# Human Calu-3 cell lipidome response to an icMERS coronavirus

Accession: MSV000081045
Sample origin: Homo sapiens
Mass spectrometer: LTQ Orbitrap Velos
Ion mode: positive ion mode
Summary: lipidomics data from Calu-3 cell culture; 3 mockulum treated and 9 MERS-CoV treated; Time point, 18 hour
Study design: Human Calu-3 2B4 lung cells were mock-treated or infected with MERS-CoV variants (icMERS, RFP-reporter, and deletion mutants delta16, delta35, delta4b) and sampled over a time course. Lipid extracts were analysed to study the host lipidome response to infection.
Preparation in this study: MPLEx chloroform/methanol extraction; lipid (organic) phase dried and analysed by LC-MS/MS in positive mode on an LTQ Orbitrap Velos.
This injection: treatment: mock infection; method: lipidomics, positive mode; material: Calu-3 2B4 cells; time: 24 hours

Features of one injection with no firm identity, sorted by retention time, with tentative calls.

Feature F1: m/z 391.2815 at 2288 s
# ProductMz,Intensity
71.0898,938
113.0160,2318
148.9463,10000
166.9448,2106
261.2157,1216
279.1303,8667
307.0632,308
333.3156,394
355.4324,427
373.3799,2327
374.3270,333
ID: Ion formula probably C24H39O4+. This scan alone may not settle the call. Much of the strong signal is not assigned to this ion.

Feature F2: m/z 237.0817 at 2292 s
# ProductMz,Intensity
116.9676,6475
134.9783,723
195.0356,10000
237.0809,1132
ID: Likely calcium adduct ion: CaC8H21O3S+. Estimated probability 0.93.

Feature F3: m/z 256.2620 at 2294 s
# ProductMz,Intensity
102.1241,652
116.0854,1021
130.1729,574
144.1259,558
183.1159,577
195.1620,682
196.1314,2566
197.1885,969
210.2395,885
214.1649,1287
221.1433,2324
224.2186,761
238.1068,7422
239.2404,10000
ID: Ion formula probably C16H34NO+. Much of the strong signal is not assigned to this ion.

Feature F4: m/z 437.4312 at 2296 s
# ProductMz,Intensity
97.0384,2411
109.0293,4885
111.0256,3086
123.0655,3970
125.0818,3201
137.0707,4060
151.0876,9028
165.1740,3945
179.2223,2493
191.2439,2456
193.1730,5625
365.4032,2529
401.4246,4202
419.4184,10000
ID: The ion is C29H57O2+. This scan alone may not settle the call. Much of the strong signal is not assigned to this ion.

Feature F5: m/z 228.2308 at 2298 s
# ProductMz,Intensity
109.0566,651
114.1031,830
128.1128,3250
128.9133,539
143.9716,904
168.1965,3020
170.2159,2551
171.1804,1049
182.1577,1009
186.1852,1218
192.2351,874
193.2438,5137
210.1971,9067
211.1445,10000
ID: Ion formula probably C14H30NO+. Much of the strong signal is not assigned to this ion.

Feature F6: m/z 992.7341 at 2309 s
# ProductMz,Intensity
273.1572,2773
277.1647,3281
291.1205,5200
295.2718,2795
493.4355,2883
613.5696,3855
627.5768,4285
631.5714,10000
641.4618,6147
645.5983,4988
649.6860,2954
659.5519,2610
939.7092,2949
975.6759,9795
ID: Ion formula probably C57H102NO12+. This scan alone may not settle the call. Estimated probability 0.72.
Peaks: 277.1647 = C13H25O6+; 291.1205 = C16H19O5+; 641.4618 = C36H65O9+; 645.5983 = C39H81O6+; 649.6860 = C44H89O2+; 939.7092 = C54H99O12+

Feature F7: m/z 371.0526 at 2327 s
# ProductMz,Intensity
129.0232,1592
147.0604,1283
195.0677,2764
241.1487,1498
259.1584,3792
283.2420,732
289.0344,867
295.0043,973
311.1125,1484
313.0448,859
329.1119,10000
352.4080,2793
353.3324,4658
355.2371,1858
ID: Reads as metal adduct ion. This scan alone may not settle the call. Estimated probability 0.76.

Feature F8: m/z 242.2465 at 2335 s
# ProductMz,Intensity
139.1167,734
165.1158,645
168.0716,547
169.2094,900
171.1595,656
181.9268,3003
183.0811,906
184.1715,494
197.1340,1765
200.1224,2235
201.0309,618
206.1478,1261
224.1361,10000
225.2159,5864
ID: Ion formula probably C15H32NO+. Much of the strong signal is not assigned to this ion.

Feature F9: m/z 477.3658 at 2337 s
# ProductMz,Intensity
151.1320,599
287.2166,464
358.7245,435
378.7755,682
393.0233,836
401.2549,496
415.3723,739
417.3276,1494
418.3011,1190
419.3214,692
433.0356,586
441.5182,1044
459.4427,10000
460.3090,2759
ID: Ion formula probably C28H49N2O4+. This scan alone may not settle the call.

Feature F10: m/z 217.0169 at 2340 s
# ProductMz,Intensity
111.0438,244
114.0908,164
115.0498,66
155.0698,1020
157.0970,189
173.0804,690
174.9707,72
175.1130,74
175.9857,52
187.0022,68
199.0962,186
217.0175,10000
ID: Fragments with one fitting formula: 111.0438 C6H7O2+. No confident formula. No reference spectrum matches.

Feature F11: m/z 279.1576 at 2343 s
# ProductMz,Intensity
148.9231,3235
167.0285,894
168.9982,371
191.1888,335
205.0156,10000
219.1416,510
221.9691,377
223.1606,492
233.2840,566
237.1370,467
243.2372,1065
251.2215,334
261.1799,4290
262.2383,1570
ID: The ion is C16H23O4+. This scan alone may not settle the call. Much of the strong signal is not assigned to this ion.

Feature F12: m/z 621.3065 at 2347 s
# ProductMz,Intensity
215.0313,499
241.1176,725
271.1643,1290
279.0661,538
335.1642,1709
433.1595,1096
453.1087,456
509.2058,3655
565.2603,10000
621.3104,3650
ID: The ion is C33H51O7P2+. This scan alone may not settle the call.

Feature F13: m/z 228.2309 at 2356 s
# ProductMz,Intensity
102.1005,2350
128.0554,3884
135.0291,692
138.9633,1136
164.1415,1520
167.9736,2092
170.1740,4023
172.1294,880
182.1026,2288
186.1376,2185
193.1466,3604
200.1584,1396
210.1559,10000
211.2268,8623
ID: Ion formula probably C14H30NO+. This scan alone may not settle the call. Much of the strong signal is not assigned to this ion.

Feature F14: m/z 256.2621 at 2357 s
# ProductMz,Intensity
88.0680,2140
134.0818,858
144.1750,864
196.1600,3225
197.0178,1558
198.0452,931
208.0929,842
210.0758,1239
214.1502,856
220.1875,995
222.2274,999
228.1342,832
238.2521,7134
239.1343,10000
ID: Ion formula probably C16H34NO+. Much of the strong signal is not assigned to this ion.

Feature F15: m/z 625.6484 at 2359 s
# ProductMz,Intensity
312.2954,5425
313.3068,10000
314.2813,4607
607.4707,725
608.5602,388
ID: Ion formula probably C40H83N2O2+. The selected precursor is its M+2 isotope peak.

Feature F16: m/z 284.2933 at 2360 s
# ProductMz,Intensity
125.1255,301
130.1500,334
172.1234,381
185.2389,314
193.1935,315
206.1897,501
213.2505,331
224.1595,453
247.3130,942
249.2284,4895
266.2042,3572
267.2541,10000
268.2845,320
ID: Ion formula probably C18H38NO+.

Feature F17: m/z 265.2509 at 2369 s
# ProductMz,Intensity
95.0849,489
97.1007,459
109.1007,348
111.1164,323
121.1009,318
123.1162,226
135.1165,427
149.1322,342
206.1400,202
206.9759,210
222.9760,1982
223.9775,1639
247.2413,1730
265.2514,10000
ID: The ion is C18H33O+. Class: Fatty Acyls. Estimated probability 1.00.
Peaks: 95.0849 = C7H11+; 97.1007 = C7H13+; 109.1007 = C8H13+; 111.1164 = C8H15+; 121.1009 = C9H13+; 123.1162 = C9H15+; 135.1165 = C10H15+; 149.1322 = C11H17+; 247.2413 = C18H31+; 265.2514 = precursor

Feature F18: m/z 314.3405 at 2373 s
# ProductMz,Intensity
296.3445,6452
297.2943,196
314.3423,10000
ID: Ion formula probably C20H44NO+. This scan alone may not settle the call.

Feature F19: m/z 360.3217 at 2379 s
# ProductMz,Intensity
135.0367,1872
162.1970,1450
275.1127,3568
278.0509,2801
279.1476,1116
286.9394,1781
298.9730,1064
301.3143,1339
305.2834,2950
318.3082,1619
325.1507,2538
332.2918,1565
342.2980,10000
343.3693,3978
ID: The ion is C22H43NNaO+. This ion alone may not settle the call.

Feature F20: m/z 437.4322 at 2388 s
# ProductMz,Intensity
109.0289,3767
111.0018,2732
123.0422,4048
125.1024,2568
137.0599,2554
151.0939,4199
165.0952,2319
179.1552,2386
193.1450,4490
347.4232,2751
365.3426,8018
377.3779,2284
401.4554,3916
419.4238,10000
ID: Ion formula probably C29H57O2+. Much of the strong signal is not assigned to this ion.

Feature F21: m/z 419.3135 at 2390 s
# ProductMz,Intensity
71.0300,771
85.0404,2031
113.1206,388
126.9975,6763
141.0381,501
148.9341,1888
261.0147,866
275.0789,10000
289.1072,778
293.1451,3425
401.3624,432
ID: Ion formula probably C26H43O4+. This scan alone may not settle the call. Much of the strong signal is not assigned to this ion.

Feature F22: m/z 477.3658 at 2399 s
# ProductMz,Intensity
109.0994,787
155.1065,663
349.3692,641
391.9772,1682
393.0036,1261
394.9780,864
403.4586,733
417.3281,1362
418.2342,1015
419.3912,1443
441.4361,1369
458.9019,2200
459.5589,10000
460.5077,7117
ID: Ion formula probably C28H49N2O4+. This scan alone may not settle the call.

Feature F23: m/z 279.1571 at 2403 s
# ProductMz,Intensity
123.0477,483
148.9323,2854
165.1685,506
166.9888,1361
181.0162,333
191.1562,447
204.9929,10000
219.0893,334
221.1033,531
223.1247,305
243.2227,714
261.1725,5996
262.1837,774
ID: The ion is C16H23O4+. This scan alone may not settle the call. Much of the strong signal is not assigned to this ion.

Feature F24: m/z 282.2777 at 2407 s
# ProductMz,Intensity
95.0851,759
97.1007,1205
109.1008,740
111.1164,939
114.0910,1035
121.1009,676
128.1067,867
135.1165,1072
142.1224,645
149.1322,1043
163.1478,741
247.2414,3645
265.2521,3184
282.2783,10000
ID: A weak lead: FA 18:1 amide, C18H35NO, [M+H]+. Estimated probability 0.61.
Peaks: 95.0851 = C7H11+; 97.1007 = C7H13+; 109.1008 = C8H13+; 111.1164 = C8H15+; 114.0910 = C6H12NO+; 121.1009 = C9H13+; 128.1067 = C7H14NO+; 135.1165 = C10H15+; 142.1224 = C8H16NO+; 149.1322 = C11H17+; 247.2414 = C18H31+; 265.2521 = C18H33O+; 282.2783 = precursor

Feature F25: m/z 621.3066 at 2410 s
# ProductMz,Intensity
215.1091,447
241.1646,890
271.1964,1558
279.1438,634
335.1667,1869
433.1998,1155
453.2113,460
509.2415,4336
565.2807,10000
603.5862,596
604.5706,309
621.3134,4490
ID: Likely formula C33H50O7P2 ([M+H]+, ion C33H51O7P2+). Class: Benzene and substituted derivatives. This scan alone may not settle the call. Estimated probability 0.89.
Structure candidates for C33H50O7P2 [M+H]+, most likely first: 0.29 CC(C)(C)c1ccc(OP2OCC3(CO2)COP(=O)(Oc2ccc(C(C)(C)C)cc2C(C)(C)C)OC3)c(C(C)(C)C)c1; 0.03 CC(C)(C)c1ccc(OP2(=O)OCC3(CO2)COP(=O)(c2ccc(C(C)(C)C)cc2C(C)(C)C)OC3)c(C(C)(C)C)c1 (in silico); 0.68 not listed
Peaks: 565.2807 = C30H47O6P2+; 621.3134 = precursor

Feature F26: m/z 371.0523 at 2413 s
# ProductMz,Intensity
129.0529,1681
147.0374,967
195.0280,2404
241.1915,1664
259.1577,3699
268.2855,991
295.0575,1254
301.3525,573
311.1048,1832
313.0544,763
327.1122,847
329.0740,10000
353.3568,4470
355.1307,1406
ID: Reads as metal adduct ion. This scan alone may not settle the call. Estimated probability 0.76.

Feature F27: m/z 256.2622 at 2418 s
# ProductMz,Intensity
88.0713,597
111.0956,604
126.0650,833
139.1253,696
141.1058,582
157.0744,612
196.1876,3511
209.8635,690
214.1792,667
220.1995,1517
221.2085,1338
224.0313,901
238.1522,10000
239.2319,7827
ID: Ion formula probably C16H34NO+. Much of the strong signal is not assigned to this ion.

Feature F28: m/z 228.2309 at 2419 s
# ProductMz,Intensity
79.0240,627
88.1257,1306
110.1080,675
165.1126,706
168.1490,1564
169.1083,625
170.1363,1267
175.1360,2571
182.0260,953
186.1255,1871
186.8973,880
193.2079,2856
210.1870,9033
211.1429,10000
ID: Ion formula probably C14H30NO+. This scan alone may not settle the call. Much of the strong signal is not assigned to this ion.

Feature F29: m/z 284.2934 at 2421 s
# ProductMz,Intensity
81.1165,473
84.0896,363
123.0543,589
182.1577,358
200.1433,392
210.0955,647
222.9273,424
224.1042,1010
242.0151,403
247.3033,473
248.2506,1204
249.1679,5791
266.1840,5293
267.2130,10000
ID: Ion formula probably C18H38NO+. Much of the strong signal is not assigned to this ion.
